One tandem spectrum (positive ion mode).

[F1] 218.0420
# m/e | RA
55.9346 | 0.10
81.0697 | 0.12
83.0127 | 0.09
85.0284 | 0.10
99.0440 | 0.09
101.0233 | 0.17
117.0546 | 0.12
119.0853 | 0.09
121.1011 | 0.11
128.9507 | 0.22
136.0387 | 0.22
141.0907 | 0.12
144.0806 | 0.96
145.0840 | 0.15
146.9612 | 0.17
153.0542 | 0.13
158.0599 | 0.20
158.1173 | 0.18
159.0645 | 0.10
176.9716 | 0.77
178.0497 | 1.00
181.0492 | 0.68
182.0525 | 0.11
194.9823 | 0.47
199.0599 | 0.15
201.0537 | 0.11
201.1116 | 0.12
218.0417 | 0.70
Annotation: C9H9NNaO4+; most likely C9H9NO4 as [M+Na]+. No structure assigned. Much of the strong signal is not assigned to this ion. RT 1.4 min.

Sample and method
Organism or sample type: Alternaria
Acquired on: Q Exactive
Preparation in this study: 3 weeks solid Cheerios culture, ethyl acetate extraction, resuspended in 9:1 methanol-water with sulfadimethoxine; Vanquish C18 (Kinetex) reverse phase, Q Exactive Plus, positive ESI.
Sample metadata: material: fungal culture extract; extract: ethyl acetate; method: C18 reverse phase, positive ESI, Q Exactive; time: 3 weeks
Data set: Chemical and Genetic Fungal Diversity
MassIVE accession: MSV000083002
